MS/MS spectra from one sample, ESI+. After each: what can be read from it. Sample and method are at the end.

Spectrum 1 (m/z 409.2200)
m/z 124.087, relInt 999
m/z 123.082, relInt 800
m/z 237.111, relInt 431
m/z 123.042, relInt 309
m/z 407.202, relInt 294
m/z 179.069, relInt 262
m/z 97.065, relInt 227, id C6H9O+
m/z 109.101, relInt 225, id C8H13+
m/z 277.145, relInt 223
m/z 181.085, relInt 222
m/z 179.107, relInt 220, id C11H15O2+
m/z 351.177, relInt 210, id C17H28NaO6+ (C3H6O lost)
m/z 209.080, relInt 209
m/z 99.045, relInt 203, id C5H7O2+
m/z 195.098, relInt 203
m/z 137.095, relInt 188
m/z 223.092, relInt 185
m/z 193.083, relInt 178
m/z 163.076, relInt 174, id C10H11O2+
m/z 409.218, relInt 174, id C20H34NaO7+ precursor
m/z 177.089, relInt 174
m/z 137.060, relInt 169
m/z 291.158, relInt 167
m/z 137.132, relInt 166
m/z 121.101, relInt 165, id C9H13+
m/z 135.118, relInt 165
m/z 349.200, relInt 159
m/z 251.127, relInt 158
Assignment: Tentative composition C20H34NaO7+. This spectrum alone may not be enough to confirm it. Estimated probability 0.57. Retention time: 11.1 min.

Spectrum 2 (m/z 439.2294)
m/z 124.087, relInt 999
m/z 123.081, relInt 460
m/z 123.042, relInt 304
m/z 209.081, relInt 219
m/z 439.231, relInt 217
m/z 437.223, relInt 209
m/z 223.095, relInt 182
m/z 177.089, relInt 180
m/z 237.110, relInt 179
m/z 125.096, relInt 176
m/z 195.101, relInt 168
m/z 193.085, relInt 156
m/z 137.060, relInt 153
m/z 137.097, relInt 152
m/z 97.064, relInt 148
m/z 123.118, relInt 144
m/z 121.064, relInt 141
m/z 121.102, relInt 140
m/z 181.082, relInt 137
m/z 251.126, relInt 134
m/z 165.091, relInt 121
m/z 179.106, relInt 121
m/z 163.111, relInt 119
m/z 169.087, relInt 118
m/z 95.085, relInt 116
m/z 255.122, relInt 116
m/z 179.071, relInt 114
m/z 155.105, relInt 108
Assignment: Low-mass fragments fit 95.085 C7H11+. No confident formula. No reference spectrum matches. Retention time: 11.2 min.

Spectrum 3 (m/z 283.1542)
m/z 123.080, relInt 999
m/z 137.097, relInt 280, id C9H13O+
m/z 109.101, relInt 269, id C8H13+
m/z 95.086, relInt 200, id C7H11+
m/z 159.117, relInt 196, id C12H15+
m/z 97.066, relInt 194, id C6H9O+
m/z 161.133, relInt 170, id C12H17+
m/z 135.117, relInt 166, id C10H15+
m/z 111.044, relInt 156, id C6H7O2+
m/z 109.066, relInt 143
m/z 133.099, relInt 141
m/z 93.070, relInt 140, id C7H9+
m/z 139.076, relInt 140, id C8H11O2+
m/z 163.111, relInt 139
m/z 99.080, relInt 125, id C6H11O+
m/z 121.100, relInt 121, id C9H13+
m/z 125.098, relInt 121
m/z 165.091, relInt 119, id C10H13O2+
m/z 81.070, relInt 115, id C6H9+
m/z 79.056, relInt 115
m/z 177.131, relInt 109
m/z 151.076, relInt 106, id C9H11O2+
m/z 151.111, relInt 105, id C10H15O+
m/z 179.107, relInt 105, id C11H15O2+
m/z 135.081, relInt 104, id C9H11O+
m/z 119.086, relInt 103, id C9H11+
m/z 134.098, relInt 100
m/z 125.060, relInt 98, id C7H9O2+
Assignment: Likely artemisinin, CC1CCC2C(C)C(=O)OC3OC4(C)CCC1C32OO4 (C15H22O5, [M+H]+). Estimated probability 0.71. Retention time: 11.2 min.
Candidates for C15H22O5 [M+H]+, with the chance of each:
- artemisinin, CC1CCC2C(C)C(=O)OC3OC4(C)CCC1C32OO4: 0.71
- CC1CCC2CC(=O)OC3(C)OC4(C)CCC1C23OO4: 0.05
- CC1CCC23OOC(C)(O2)C2OC3(C1)C(C)C(=O)C2C: 0.04
- CC1COC2OC3(C)CCC4C(C)C(=O)CC1C24OO3: 0.03
- something else: 0.17

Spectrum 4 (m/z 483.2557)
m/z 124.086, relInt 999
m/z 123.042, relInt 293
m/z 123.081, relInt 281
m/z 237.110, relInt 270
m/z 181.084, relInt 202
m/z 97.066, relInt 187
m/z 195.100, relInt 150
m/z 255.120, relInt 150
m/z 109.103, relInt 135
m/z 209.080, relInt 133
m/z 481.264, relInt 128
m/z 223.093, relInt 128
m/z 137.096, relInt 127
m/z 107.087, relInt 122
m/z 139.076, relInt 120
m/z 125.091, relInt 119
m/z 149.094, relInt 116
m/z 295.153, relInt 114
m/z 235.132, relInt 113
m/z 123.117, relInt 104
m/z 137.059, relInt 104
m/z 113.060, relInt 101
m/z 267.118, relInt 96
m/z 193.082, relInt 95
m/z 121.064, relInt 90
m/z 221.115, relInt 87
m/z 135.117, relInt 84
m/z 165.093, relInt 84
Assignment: Low-mass fragments fit 135.117 C10H15+, 124.086 C6H10N3+, 123.117 C9H15+, 97.066 C6H9O+. Ranked ion formulas (unconfirmed): C23H40NaO9+ 0.08. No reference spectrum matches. Retention time: 11.2 min.

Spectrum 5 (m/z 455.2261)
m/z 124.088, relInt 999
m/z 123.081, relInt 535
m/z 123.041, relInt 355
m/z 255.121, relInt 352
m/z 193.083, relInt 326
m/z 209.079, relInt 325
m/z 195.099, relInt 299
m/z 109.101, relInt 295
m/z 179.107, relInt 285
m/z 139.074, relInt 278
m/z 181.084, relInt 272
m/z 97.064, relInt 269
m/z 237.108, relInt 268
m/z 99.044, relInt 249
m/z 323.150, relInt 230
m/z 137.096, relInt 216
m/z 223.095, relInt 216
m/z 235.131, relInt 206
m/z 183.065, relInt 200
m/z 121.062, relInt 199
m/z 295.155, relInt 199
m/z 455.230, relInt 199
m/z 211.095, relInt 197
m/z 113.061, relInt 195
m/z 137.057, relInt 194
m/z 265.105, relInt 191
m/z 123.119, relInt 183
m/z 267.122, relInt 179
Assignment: Low-mass fragments fit 137.096 C9H13O+, 109.101 C8H13+. No confident formula. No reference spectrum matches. Retention time: 11.3 min.

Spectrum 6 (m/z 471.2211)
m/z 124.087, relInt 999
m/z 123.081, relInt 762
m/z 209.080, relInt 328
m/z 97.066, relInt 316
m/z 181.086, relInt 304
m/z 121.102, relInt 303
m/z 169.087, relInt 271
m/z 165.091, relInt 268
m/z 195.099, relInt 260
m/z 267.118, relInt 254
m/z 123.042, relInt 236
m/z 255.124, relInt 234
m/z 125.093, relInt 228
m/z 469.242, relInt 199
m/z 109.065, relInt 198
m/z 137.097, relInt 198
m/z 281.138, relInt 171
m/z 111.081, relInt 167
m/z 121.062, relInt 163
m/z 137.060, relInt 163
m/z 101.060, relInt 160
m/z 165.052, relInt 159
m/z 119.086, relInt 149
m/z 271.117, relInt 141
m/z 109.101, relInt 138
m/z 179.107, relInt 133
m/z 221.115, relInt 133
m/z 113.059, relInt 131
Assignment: Low-mass fragments fit 137.097 C9H13O+, 119.086 C9H11+, 109.101 C8H13+, 97.066 C6H9O+. No confident formula. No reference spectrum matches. Retention time: 11.3 min.

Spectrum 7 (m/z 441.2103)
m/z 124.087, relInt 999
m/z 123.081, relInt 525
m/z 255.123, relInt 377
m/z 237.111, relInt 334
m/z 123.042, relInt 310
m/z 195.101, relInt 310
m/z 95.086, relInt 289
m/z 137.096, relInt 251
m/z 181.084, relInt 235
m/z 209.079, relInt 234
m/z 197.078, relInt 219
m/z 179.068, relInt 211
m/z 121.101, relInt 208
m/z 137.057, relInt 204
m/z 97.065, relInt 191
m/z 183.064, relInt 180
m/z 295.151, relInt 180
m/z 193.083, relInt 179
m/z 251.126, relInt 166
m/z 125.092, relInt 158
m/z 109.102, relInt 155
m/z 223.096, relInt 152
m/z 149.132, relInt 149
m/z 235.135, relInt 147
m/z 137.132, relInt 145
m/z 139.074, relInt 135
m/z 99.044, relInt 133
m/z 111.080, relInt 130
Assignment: Low-mass fragments fit 149.132 C11H17+, 137.132 C10H17+, 124.087 C6H10N3+, 121.101 C9H13+, 109.102 C8H13+, 95.086 C7H11+. No confident formula. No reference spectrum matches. Retention time: 11.4 min.

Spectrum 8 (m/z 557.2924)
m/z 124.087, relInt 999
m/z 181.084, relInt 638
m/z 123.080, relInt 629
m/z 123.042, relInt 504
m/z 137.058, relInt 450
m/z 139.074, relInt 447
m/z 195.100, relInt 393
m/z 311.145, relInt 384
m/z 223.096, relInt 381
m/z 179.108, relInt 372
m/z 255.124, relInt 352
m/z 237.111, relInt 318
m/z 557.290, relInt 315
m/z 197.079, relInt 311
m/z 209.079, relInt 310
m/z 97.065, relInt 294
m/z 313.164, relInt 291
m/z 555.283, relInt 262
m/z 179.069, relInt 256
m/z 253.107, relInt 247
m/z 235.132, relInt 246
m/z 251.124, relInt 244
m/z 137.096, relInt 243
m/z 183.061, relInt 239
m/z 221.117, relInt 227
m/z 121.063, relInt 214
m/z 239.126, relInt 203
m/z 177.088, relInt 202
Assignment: Low-mass fragments fit 97.065 C6H9O+. No confident formula. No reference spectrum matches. Retention time: 11.4 min.

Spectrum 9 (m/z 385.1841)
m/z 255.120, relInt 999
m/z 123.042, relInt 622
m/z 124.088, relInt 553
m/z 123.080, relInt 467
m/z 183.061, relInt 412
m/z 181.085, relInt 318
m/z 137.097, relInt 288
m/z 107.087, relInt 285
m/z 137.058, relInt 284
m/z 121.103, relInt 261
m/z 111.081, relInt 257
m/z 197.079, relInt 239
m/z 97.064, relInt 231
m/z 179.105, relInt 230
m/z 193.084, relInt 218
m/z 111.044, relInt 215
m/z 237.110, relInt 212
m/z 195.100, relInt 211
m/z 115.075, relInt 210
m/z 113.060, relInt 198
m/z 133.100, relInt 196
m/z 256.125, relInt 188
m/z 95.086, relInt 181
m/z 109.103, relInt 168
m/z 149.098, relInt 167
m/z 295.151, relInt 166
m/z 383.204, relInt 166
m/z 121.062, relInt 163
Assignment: Low-mass fragments fit 111.081 C7H11O+, 111.044 C6H7O2+, 95.086 C7H11+. No confident formula. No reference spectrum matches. Retention time: 11.4 min.

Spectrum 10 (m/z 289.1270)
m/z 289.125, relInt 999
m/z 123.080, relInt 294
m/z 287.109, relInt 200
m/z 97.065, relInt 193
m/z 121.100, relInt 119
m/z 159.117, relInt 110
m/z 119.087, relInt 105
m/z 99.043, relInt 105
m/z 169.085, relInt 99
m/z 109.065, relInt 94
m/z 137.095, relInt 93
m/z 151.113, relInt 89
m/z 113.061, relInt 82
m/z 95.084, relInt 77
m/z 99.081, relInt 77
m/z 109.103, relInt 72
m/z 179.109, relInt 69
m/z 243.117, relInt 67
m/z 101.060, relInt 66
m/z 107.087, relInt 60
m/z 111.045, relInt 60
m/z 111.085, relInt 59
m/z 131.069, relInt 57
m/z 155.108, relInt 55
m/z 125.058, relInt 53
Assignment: Low-mass fragments fit 159.117 C12H15+, 121.100 C9H13+, 113.061 C6H9O2+, 111.045 C6H7O2+, 109.065 C7H9O+, 101.060 C5H9O2+, 99.081 C6H11O+. No confident formula. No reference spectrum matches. Retention time: 11.4 min.

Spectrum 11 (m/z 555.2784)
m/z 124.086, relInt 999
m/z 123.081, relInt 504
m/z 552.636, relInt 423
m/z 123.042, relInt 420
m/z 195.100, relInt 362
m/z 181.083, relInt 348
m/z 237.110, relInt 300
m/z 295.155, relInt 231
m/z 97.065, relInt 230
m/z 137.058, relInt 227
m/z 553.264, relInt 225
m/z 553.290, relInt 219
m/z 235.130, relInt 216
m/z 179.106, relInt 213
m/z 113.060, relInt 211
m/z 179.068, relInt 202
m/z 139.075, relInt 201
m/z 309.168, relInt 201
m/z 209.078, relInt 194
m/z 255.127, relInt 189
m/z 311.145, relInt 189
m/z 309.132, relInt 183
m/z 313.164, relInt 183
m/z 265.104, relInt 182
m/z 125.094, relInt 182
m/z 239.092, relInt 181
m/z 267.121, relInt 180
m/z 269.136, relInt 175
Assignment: Low-mass fragments fit 124.086 C6H10N3+. No confident formula. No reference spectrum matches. Retention time: 11.4 min.

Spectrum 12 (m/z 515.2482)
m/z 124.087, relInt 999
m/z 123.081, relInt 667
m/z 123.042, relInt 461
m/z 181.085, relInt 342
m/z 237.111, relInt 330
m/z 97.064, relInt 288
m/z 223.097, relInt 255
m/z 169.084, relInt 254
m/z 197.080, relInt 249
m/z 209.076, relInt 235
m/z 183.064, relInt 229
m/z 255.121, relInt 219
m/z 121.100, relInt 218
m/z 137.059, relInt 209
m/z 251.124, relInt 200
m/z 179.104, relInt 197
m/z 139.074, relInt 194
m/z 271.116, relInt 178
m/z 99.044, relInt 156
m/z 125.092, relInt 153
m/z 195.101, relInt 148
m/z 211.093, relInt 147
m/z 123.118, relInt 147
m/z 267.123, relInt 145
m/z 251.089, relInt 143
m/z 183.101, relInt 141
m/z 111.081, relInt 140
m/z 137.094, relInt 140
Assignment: Low-mass fragments fit 124.087 C6H10N3+, 123.118 C9H15+, 111.081 C7H11O+. No confident formula. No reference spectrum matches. Retention time: 11.5 min.

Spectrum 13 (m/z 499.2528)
m/z 124.087, relInt 999
m/z 123.042, relInt 693
m/z 123.081, relInt 607
m/z 181.084, relInt 536
m/z 237.111, relInt 438
m/z 197.077, relInt 403
m/z 255.122, relInt 363
m/z 195.099, relInt 358
m/z 97.065, relInt 329, id C6H9O+
m/z 95.086, relInt 292, id C7H11+
m/z 139.077, relInt 288
m/z 177.088, relInt 269
m/z 179.069, relInt 263
m/z 137.060, relInt 260
m/z 121.103, relInt 254
m/z 193.083, relInt 241
m/z 253.107, relInt 240, id C13H17O5+
m/z 497.271, relInt 230
m/z 251.125, relInt 227, id C12H20NaO4+
m/z 209.079, relInt 211
m/z 137.096, relInt 208, id C9H13O+
m/z 169.086, relInt 198, id C9H13O3+
m/z 223.096, relInt 185, id C12H15O4+
m/z 125.060, relInt 175, id C7H9O2+
m/z 121.063, relInt 173
m/z 149.096, relInt 173, id C10H13O+
m/z 179.105, relInt 167, id C9H16NaO2+
m/z 123.118, relInt 161
Assignment: Tentative composition C23H40NaO10+. Estimated probability 0.56. Retention time: 11.5 min.

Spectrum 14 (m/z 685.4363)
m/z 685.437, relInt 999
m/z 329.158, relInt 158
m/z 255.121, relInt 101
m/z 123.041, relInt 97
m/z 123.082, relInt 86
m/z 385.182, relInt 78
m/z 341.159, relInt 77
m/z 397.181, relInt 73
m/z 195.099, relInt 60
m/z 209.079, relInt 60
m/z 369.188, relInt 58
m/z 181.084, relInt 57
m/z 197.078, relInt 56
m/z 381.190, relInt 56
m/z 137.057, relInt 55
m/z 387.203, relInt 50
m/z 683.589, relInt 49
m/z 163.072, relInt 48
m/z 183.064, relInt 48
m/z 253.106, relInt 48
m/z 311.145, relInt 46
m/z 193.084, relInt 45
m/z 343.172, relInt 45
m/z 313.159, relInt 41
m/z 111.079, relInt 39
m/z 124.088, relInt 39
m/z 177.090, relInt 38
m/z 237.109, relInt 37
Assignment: No confident formula. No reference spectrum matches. Retention time: 11.5 min.

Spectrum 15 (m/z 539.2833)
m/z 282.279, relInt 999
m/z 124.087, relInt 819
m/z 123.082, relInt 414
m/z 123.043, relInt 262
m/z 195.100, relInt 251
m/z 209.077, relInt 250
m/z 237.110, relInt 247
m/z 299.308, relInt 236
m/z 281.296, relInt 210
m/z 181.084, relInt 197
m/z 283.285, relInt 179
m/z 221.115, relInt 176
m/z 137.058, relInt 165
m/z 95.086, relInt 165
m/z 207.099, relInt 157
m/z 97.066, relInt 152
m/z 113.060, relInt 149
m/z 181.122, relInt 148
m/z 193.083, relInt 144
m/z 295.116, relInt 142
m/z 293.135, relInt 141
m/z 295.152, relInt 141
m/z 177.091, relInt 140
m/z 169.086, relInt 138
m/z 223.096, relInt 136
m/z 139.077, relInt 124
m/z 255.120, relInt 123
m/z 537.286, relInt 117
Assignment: Low-mass fragments fit 124.087 C6H10N3+, 97.066 C6H9O+, 95.086 C7H11+. No confident formula. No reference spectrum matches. Retention time: 11.6 min.

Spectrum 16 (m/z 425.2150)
m/z 124.087, relInt 999
m/z 123.081, relInt 402
m/z 237.111, relInt 367
m/z 123.042, relInt 310
m/z 295.152, relInt 257
m/z 425.213, relInt 221, id C20H34NaO8+ precursor
m/z 95.085, relInt 211, id C7H11+
m/z 125.093, relInt 198, id C6H14NaO+
m/z 235.130, relInt 192
m/z 179.105, relInt 190, id C9H16NaO2+
m/z 97.066, relInt 177, id C6H9O+
m/z 423.235, relInt 175
m/z 109.101, relInt 163, id C8H13+
m/z 181.085, relInt 149
m/z 179.068, relInt 146
m/z 195.099, relInt 145
m/z 123.116, relInt 138, id C9H15+
m/z 255.121, relInt 131
m/z 137.058, relInt 125
m/z 365.193, relInt 125, id C18H30NaO6+ (C2H4O2 lost)
m/z 223.095, relInt 123, id C10H16NaO4+
m/z 137.096, relInt 122, id C9H13O+
m/z 183.062, relInt 121
m/z 99.044, relInt 116, id C5H7O2+
m/z 139.077, relInt 116
m/z 111.082, relInt 114
m/z 251.127, relInt 108, id C14H19O4+
m/z 193.122, relInt 106, id C12H17O2+
Assignment: Tentative composition C20H34NaO8+. This spectrum alone may not be enough to confirm it. Estimated probability 0.65. Retention time: 11.6 min.

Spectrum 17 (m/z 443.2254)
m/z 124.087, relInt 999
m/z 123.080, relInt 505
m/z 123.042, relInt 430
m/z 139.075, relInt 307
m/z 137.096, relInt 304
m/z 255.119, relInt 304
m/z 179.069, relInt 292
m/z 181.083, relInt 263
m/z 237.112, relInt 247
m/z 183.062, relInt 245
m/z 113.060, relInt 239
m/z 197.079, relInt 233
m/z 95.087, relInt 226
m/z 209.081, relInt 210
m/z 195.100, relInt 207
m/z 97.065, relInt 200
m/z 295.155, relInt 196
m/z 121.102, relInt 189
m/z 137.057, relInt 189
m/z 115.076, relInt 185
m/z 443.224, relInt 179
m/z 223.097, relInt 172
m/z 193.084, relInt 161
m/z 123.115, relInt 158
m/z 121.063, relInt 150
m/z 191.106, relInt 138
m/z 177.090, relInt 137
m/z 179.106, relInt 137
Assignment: Low-mass fragments fit 137.096 C9H13O+, 124.087 C6H10N3+, 121.102 C9H13+, 115.076 C6H11O2+, 97.065 C6H9O+. Ranked ion formulas (unconfirmed): C20H36NaO9+ 0.15. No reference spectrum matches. Retention time: 11.7 min.

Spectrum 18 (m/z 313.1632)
m/z 123.081, relInt 999
m/z 181.083, relInt 377
m/z 109.065, relInt 346, id C7H9O+
m/z 97.066, relInt 327
m/z 137.098, relInt 269
m/z 95.086, relInt 264, id C7H11+
m/z 183.062, relInt 262
m/z 121.101, relInt 208, id C9H13+
m/z 121.064, relInt 201
m/z 133.101, relInt 196, id C10H13+
m/z 195.100, relInt 186
m/z 159.117, relInt 181, id C12H15+
m/z 119.088, relInt 170
m/z 313.161, relInt 156
m/z 111.044, relInt 155, id C6H7O2+
m/z 123.117, relInt 149, id C9H15+
m/z 107.086, relInt 135, id C8H11+
m/z 109.101, relInt 134, id C8H13+
m/z 311.141, relInt 123
m/z 149.098, relInt 102
m/z 165.090, relInt 97
m/z 147.079, relInt 96
m/z 111.081, relInt 93, id C7H11O+
m/z 311.184, relInt 89
m/z 167.104, relInt 86
m/z 113.058, relInt 84
m/z 93.070, relInt 74, id C7H9+
m/z 179.108, relInt 74
Assignment: Tentative composition C16H25O6+. This spectrum alone may not be enough to confirm it. Estimated probability 0.63. Retention time: 11.7 min.

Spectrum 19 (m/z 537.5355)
m/z 282.280, relInt 999, id C18H36NO+
m/z 299.307, relInt 213, id C18H39N2O+
m/z 283.283, relInt 192
m/z 281.296, relInt 189, id C18H37N2+
m/z 124.087, relInt 67
m/z 123.080, relInt 56
m/z 300.310, relInt 54
Assignment: [M+H]+ of C34H68N2O2; a weak lead is N-[2-(hexadecanoylamino)ethyl]hexadecanamide, CCCCCCCCCCCCCCCC(=O)NCCNC(=O)CCCCCCCCCCCCCCC or something close to it. Class: Fatty Acyls. Estimated probability 0.66. Retention time: 11.7 min.
Candidates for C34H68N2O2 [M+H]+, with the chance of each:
- N-[2-(hexadecanoylamino)ethyl]hexadecanamide, CCCCCCCCCCCCCCCC(=O)NCCNC(=O)CCCCCCCCCCCCCCC: 0.66
- something else: 0.34

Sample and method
Sample origin: Homo sapiens
Instrument: maXis
Material: feces (swab extract)
Extract: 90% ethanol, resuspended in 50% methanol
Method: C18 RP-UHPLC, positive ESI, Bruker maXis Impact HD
Data set: feeding study
